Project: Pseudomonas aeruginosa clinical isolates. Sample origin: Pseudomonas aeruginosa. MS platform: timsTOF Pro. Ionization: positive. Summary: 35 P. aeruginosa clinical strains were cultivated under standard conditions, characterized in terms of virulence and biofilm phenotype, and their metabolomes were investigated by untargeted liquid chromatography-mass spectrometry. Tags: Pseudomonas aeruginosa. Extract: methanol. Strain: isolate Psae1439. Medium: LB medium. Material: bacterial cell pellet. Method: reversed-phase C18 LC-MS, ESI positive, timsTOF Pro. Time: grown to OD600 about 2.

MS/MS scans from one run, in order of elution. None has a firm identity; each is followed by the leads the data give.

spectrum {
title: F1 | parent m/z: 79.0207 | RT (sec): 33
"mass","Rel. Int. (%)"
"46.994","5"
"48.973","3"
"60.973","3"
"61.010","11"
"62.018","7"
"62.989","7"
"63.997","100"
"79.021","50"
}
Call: Likely Dimethyl sulfoxide, C[S+](C)[O-] (C2H6OS, [M+H]+).
Candidates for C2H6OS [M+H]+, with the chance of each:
  Dimethyl sulfoxide, C[S+](C)[O-], p=0.78
  none of these, p=0.22
Assigned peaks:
  m/z 79.021 C2H7OS+ (precursor)
  m/z 62.989 CH3OS+
  m/z 61.010 C2H5S+
  m/z 46.994 CH3S+

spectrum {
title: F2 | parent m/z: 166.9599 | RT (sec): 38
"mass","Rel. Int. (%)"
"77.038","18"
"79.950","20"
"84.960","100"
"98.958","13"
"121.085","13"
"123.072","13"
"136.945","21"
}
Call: Reads as inorganic or metal-containing ion.

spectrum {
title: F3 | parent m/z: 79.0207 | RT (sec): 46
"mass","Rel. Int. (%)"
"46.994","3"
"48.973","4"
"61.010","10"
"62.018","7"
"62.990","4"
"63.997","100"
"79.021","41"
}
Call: Likely Dimethyl sulfoxide, C[S+](C)[O-] (C2H6OS, [M+H]+).
Candidates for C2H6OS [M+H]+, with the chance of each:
  Dimethyl sulfoxide, C[S+](C)[O-], p=0.78
  none of these, p=0.22
Assigned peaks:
  m/z 79.021 C2H7OS+ (precursor)
  m/z 61.010 C2H5S+

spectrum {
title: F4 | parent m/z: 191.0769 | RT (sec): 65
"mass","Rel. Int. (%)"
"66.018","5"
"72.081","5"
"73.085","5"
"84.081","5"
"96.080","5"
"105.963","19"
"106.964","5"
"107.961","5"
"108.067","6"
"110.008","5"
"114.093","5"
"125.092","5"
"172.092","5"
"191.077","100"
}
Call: Low-mass fragments fit 96.080 C6H10N+.

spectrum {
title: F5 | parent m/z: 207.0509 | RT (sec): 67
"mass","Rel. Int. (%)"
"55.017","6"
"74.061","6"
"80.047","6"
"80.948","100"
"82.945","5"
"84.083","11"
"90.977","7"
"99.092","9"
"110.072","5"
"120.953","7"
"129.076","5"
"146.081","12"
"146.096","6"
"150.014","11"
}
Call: Low-mass fragments fit 146.081 C6H12NO3+, 55.017 C3H3O+.

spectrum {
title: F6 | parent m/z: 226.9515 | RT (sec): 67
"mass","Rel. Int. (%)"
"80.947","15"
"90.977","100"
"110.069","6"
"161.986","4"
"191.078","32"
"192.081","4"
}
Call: Reads as inorganic or metal-containing ion.

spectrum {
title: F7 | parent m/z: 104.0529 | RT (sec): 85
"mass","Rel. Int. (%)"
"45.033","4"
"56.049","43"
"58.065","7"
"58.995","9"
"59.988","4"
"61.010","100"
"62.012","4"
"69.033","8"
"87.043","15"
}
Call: Likely formula C4H9NS ([M+H]+, ion C4H10NS+). A better scan would help confirm this.
Candidates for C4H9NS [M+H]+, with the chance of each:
  CSCCC=N (in silico), p=0.13
  1-(methylsulfanylmethyl)aziridine, CSCN1CC1, p=0.07
  N-(methylsulfanylmethyl)ethenamine, C=CNCSC, p=0.06
  none of these, p=0.74
Assigned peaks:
  m/z 61.010 C2H5S+
  m/z 58.995 C2H3S+
  m/z 58.065 C3H8N+
  m/z 56.049 C3H6N+

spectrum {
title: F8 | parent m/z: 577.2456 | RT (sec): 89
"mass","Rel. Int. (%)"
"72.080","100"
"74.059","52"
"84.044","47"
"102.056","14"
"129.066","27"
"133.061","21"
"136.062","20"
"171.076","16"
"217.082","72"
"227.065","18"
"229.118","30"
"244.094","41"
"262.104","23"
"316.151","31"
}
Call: Likely formula C22H36N6O12 ([M+H]+, ion C22H37N6O12+).
Candidates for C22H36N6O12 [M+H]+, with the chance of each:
  CC(C)C(NC(=O)C(CC(=O)O)NC(=O)C(N)C(C)O)C(=O)NC(CCC(=O)O)C(=O)NC(CC(N)=O)C(=O)O (in silico), p=0.10
  none of these, p=0.90
Assigned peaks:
  m/z 316.151 C13H22N3O6+
  m/z 262.104 C9H16N3O6+
  m/z 244.094 C9H14N3O5+
  m/z 229.118 C10H17N2O4+
  m/z 171.076 C7H11N2O3+
  m/z 136.062 C5H6N5+
  m/z 133.061 C4H9N2O3+
  m/z 129.066 C5H9N2O2+
  m/z 102.056 C4H8NO2+
  m/z 84.044 C4H6NO+
  m/z 74.059 C3H8NO+
  m/z 72.080 C4H10N+

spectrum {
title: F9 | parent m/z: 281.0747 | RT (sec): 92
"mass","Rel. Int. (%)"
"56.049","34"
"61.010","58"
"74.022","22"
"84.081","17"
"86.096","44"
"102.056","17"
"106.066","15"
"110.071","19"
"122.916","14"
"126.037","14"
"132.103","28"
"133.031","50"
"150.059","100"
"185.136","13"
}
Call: Low-mass fragments fit 110.071 C5H8N3+, 102.056 C4H8NO2+, 86.096 C5H12N+, 84.081 C5H10N+, 56.049 C3H6N+.

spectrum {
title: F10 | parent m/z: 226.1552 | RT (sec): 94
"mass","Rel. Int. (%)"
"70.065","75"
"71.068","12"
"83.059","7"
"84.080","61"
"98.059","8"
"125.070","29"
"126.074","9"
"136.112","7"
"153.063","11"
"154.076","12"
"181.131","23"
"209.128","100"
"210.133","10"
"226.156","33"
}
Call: Best ion formula, uncertain: C11H20N3O2+. This spectrum alone may not be enough to confirm it.
Candidates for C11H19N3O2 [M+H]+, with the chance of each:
  NCCCCC1NC(=O)C2CCCN2C1=O, p=0.27
  none of these, p=0.73
Assigned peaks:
  m/z 226.156 C11H20N3O2+ (precursor)
  m/z 209.128 C11H17N2O2+
  m/z 136.112 C9H14N+
  m/z 125.070 C6H9N2O+
  m/z 98.059 C5H8NO+
  m/z 70.065 C4H8N+

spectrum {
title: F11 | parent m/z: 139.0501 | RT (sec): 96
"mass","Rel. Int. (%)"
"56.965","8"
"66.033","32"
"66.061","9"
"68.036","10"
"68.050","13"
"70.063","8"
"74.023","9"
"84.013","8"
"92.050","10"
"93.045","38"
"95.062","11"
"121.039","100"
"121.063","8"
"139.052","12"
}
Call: Likely Urocanic acid, O=C(O)C=Cc1cnc[nH]1 (C6H6N2O2, [M+H]+). A better scan would help confirm this.
Candidates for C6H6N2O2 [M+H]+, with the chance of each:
  Urocanic acid, O=C(O)C=Cc1cnc[nH]1, p=0.75
  none of these, p=0.25
Assigned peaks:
  m/z 139.052 C6H7N2O2+ (precursor)
  m/z 121.039 C6H5N2O+
  m/z 93.045 C5H5N2+
  m/z 74.023 C2H4NO2+
  m/z 68.050 C4H6N+

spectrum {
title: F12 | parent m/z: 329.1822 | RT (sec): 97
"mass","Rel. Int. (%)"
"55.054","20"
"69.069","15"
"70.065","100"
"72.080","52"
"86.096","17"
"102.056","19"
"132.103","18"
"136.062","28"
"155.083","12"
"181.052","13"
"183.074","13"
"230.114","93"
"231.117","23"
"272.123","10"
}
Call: Best ion formula, uncertain: C14H25N4O5+.
Candidates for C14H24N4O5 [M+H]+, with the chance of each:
  CC(C)C(N)C(=O)N1CCCC1C(=O)NCC(=O)NCC(=O)O, p=0.29
  Val-Pro-Asn, CC(C)C(N)C(=O)N1CCCC1C(=O)NC(CC(N)=O)C(=O)O, p=0.06
  CC(C)C(N)C(=O)NCC(=O)N1CCCC1C(=O)NCC(=O)O, p=0.05
  none of these, p=0.60
Assigned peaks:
  m/z 230.114 C9H16N3O4+
  m/z 181.052 C12H7NO+•
  m/z 136.062 C4H10NO4+
  m/z 86.096 C5H12N+
  m/z 72.080 C4H10N+
  m/z 70.065 C4H8N+
  m/z 55.054 C4H7+

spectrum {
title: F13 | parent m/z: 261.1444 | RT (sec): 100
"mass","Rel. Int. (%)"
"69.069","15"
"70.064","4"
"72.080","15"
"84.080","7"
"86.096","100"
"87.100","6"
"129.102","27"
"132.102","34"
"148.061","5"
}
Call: Likely formula C11H20N2O5 ([M+H]+, ion C11H21N2O5+). Likely class: Carboxylic acids and derivatives. A better scan would help confirm this.
Candidates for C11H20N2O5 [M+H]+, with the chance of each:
  gamma-Glutamylleucine, CC(C)CC(NC(=O)CCC(N)C(=O)O)C(=O)O, p=0.19
  gamma-Glu-Ile, CCC(C)C(NC(=O)CCC(N)C(=O)O)C(=O)O, p=0.08
  2-[[(4S)-4-amino-4-carboxybutanoyl]amino]hexanoic acid, CCCCC(NC(=O)CCC(N)C(=O)O)C(=O)O, p=0.04
  Glu-Leu, CC(C)CC(NC(=O)C(N)CCC(=O)O)C(=O)O, p=0.04
  none of these, p=0.65
Assigned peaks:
  m/z 148.061 C5H10NO4+
  m/z 132.102 C6H14NO2+
  m/z 129.102 C6H13N2O+
  m/z 86.096 C5H12N+
  m/z 84.080 C5H10N+
  m/z 72.080 C4H10N+
  m/z 69.069 C5H9+

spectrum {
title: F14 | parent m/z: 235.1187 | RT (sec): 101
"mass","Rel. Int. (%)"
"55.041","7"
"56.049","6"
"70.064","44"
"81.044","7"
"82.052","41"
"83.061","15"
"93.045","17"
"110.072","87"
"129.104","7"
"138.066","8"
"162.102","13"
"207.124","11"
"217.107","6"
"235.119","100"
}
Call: Likely Cyclo(his-pro), O=C1C(Cc2cnc[nH]2)N=C(O)C2CCCN12 (C11H14N4O2, [M+H]+). Likely class: Carboxylic acids and derivatives.
Candidates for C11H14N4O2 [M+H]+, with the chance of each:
  Cyclo(his-pro), O=C1C(Cc2cnc[nH]2)N=C(O)C2CCCN12, p=0.83
  none of these, p=0.17
Assigned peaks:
  m/z 235.119 C11H15N4O2+ (precursor)
  m/z 207.124 C10H15N4O+
  m/z 138.066 C6H8N3O+
  m/z 110.072 C5H8N3+ histidine immonium
  m/z 93.045 C5H5N2+
  m/z 83.061 C4H7N2+ (*Cc1cnc[nH]1)
  m/z 81.044 C4H5N2+ (*Cc1cnc[nH]1)
  m/z 70.064 C4H8N+ pyrrolinium (proline/pyrrolidine immonium)
  m/z 56.049 C3H6N+

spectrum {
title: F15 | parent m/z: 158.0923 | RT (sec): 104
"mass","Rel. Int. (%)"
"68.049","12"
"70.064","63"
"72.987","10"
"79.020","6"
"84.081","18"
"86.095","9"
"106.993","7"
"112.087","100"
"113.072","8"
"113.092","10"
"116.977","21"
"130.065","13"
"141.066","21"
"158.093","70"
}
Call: Likely formula C6H11N3O2 ([M+H]+, ion C6H12N3O2+). Likely class: Carboxylic acids and derivatives.
Candidates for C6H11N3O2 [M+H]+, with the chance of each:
  2-amino-5-(cyanoamino)pentanoic acid, N#CNCCCC(N)C(=O)O, p=0.19
  NC1=NCCCC(C(=O)O)N1, p=0.04
  none of these, p=0.77
Assigned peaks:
  m/z 158.093 C6H12N3O2+ (precursor)
  m/z 141.066 C6H9N2O2+
  m/z 113.072 C5H9N2O+
  m/z 112.087 C5H10N3+
  m/z 84.081 C5H10N+
  m/z 70.064 C4H8N+
  m/z 68.049 C4H6N+
